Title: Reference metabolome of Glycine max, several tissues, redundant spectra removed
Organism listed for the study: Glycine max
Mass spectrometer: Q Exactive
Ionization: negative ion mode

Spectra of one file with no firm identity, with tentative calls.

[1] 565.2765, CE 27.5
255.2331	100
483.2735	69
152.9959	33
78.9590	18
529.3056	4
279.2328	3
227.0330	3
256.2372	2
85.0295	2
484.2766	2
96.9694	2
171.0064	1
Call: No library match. Ranked ion formulas (unconfirmed): C26H46O11P-, score 0.35.

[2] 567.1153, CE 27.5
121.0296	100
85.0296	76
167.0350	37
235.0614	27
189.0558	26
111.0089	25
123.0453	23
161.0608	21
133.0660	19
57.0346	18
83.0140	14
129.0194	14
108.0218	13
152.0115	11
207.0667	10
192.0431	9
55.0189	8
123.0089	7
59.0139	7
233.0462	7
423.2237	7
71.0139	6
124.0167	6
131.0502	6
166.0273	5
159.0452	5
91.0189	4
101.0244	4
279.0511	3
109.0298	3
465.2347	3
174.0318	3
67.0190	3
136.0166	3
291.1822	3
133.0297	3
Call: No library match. Ranked ion formulas (unconfirmed): C28H23O13-, score 0.67; C16H27N2O20-, score 0.20. The first would be C28H24O13 as [M-H]-. If C28H23O13-: peaks explained: 235.0614 C12H11O5-, 233.0462 C12H9O5-, 207.0667 C11H11O4-, 189.0558 C11H9O3-, 167.0350 C8H7O4-, 161.0608 C10H9O2-, 159.0452 C10H7O2-, 133.0660 C9H9O-, 131.0502 C9H7O-, 129.0194 C5H5O4-, 123.0453 C7H7O2-, 121.0296 C7H5O2-, 111.0089 C5H3O3-, 85.0296 C4H5O2-, 83.0140 C4H3O2-, 71.0139 C3H3O2-, 59.0139 C2H3O2-, 57.0346 C3H5O-, 55.0189 C3H3O-.

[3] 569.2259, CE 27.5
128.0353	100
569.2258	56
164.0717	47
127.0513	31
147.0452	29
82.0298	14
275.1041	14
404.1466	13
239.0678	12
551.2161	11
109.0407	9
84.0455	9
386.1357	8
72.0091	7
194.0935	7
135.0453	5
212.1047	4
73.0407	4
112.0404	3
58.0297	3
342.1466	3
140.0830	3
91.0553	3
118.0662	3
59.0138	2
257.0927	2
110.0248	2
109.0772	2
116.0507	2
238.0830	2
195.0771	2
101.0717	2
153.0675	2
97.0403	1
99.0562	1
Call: Likely formula C28H34N4O9 ([M-H]-, ion C28H33N4O9-).
Peak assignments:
- 569.2258: precursor
- 551.2161: C28H31N4O8- loss of H2O
- 404.1466: C19H22N3O7-
- 386.1357: C19H20N3O6-
- 275.1041: C14H15N2O4-
- 239.0678: C10H11N2O5-
- 194.0935: C9H12N3O2-
- 164.0717: C9H10NO2-
- 147.0452: C9H7O2-
- 135.0453: C8H7O2-
- 128.0353: C5H6NO3-
- 127.0513: C5H7N2O2-
- 109.0407: C5H5N2O-
- 84.0455: C4H6NO-
- 82.0298: C4H4NO-
- 72.0091: C2H2NO2-

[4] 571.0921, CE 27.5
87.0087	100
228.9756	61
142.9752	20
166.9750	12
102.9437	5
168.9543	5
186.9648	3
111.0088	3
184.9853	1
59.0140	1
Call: Reads as inorganic or metal-containing ion.

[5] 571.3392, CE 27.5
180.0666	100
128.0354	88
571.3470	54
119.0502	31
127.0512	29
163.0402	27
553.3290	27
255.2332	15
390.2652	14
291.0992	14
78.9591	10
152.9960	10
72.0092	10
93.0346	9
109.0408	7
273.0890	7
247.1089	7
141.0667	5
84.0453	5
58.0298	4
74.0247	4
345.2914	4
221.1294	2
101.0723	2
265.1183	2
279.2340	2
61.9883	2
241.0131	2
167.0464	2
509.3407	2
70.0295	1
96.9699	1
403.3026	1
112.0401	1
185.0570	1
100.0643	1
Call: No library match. Formula: undetermined. Mass differences fit H2O to 553.3290. Low-mass fragments fit 128.0354 C5H6NO3-, 127.0512 C5H7N2O2-, 109.0408 C5H5N2O-, 93.0346 C6H5O-, 72.0092 C2H2NO2-.

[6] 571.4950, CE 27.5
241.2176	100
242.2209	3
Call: Ion formula probably C34H67O6-. Likely class: Glycerolipids.
Peak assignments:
- 241.2176: C15H29O2-

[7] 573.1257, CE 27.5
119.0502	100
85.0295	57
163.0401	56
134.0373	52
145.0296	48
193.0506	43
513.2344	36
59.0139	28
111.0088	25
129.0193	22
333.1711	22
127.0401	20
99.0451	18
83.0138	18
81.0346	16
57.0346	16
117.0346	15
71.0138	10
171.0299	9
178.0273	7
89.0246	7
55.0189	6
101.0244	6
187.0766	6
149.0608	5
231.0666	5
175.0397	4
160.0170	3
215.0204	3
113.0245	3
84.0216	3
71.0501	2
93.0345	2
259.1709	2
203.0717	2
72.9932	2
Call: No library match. Ranked ion formulas (unconfirmed): C27H25O14-, score 0.90. The first would be C27H26O14 as [M-H]-. If C27H25O14-: main product ions: 231.0666 C13H11O4-, 193.0506 C10H9O4-, 187.0766 C12H11O2-, 175.0397 C10H7O3-, 171.0299 C7H7O5-, 163.0401 C9H7O3-, 149.0608 C9H9O2-, 145.0296 C9H5O2-, 129.0193 C5H5O4-, 127.0401 C6H7O3-, 119.0502 C8H7O-, 117.0346 C8H5O-, 111.0088 C5H3O3-, 101.0244 C4H5O3-, 99.0451 C5H7O2-, 89.0246 C3H5O3-, 85.0295 C4H5O2-, 83.0138 C4H3O2-, 81.0346 C5H5O-, 71.0138 C3H3O2-, 59.0139 C2H3O2-, 57.0346 C3H5O-, 55.0189 C3H3O-.

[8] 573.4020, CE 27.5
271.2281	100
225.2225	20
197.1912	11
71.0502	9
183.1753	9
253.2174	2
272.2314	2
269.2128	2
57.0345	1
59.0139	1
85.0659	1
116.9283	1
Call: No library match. Ranked ion formulas (unconfirmed): C31H57O9-, score 0.65; C32H53N4O5-, score 0.12. If C31H57O9-: peaks explained: 271.2281 C16H31O3-, 225.2225 C15H29O-, 197.1912 C13H25O-, 183.1753 C12H23O-, 71.0502 C4H7O-.

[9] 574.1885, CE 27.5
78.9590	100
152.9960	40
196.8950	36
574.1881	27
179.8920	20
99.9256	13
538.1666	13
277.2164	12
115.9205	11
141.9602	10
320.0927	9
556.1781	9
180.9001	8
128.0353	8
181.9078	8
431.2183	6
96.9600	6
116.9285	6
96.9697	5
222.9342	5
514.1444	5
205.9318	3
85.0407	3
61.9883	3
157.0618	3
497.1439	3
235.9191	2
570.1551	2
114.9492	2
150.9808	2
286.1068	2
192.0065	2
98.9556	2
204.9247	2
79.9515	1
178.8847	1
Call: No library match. Formula: undetermined. Mass differences fit 2 H2O to 538.1666. Low-mass fragments fit 128.0353 C5H6NO3-.

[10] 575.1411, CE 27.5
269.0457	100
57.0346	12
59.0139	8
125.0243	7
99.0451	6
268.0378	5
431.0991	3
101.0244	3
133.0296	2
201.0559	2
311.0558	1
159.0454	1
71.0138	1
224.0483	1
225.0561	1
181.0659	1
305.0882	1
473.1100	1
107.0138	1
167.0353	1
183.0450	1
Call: [M-H]- of C27H28O14; a weak lead is Chamaemeloside, CC(O)(CC(=O)O)CC(=O)OCC1OC(Oc2cc(O)c3c(=O)cc(-c4ccc(O)cc4)oc3c2)C(O)C(O)C1O or something close to it. Likely class: Flavonoids.
Candidates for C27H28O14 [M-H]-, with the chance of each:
- 0.35 Chamaemeloside, CC(O)(CC(=O)O)CC(=O)OCC1OC(Oc2cc(O)c3c(=O)cc(-c4ccc(O)cc4)oc3c2)C(O)C(O)C1O
- 0.65 other
Peak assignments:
- 269.0457: C15H9O5-
- 125.0243: C6H5O3-
- 99.0451: C5H7O2-
- 59.0139: C2H3O2-
- 57.0346: C3H5O-

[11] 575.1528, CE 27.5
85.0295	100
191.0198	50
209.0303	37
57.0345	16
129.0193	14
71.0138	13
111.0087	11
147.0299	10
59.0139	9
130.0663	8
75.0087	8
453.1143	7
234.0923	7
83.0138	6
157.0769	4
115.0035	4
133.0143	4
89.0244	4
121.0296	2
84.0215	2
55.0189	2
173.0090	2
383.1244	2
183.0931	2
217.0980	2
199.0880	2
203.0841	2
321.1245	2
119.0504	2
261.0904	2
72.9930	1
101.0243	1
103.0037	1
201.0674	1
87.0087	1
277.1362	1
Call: Ion formula probably C25H32ClO13-.
Peak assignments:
- 209.0303: C6H9O8-
- 191.0198: C6H7O7-
- 147.0299: C5H7O5-
- 129.0193: C5H5O4-
- 115.0035: C4H3O4-
- 111.0087: C5H3O3-
- 85.0295: C4H5O2-
- 83.0138: C4H3O2-
- 75.0087: C2H3O3-
- 71.0138: C3H3O2-
- 59.0139: C2H3O2-
- 57.0345: C3H5O-

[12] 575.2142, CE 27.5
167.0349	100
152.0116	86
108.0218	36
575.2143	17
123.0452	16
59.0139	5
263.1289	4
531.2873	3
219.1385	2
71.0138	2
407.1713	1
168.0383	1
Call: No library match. Ranked ion formulas (unconfirmed): C29H35O12-, score 0.89. The first would be C29H36O12 as [M-H]-. If C29H35O12-: fragments: 167.0349 C8H7O4-, 123.0452 C7H7O2-, 59.0139 C2H3O2-.

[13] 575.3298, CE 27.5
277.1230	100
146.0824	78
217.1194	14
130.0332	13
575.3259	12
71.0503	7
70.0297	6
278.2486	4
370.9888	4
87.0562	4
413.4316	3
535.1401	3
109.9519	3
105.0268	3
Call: Likely formula C29H52N2O5S ([M+Cl]-, ion C29H52ClN2O5S-).
Candidates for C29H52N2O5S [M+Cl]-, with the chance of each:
- 0.22 CCCCCC=CCC=CCCCCCCCC(=O)SCCNC(=O)CCNC(=O)C(O)C(C)(C)CO (in silico)
- 0.78 other
Peak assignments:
- 575.3259: precursor
- 278.2486: C18H32NO-
- 217.1194: C9H17N2O4-
- 146.0824: C6H12NO3-
- 130.0332: C5H8NOS-
- 71.0503: C4H7O-
- 70.0297: C3H4NO-

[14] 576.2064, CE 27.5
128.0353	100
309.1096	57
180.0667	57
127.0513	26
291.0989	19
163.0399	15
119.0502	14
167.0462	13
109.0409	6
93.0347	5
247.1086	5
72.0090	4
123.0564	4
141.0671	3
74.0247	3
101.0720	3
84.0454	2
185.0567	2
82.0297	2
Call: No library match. Ranked ion formulas (unconfirmed): C23H34N3O14-, score 0.15. Low-mass fragments fit 128.0353 C5H6NO3-, 127.0513 C5H7N2O2-, 109.0409 C5H5N2O-.

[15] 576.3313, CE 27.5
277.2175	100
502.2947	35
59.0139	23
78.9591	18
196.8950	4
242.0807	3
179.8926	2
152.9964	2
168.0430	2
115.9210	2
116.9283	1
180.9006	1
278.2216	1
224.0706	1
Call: Likely formula C26H48NO7P ([M+CH3COO]-, ion C28H51NO9P-). Likely class: Glycerophospholipids.
Peak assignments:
- 502.2947: C25H45NO7P- loss of C3H6O2
- 277.2175: C18H29O2-
- 78.9591: O3P-
- 59.0139: C2H3O2-
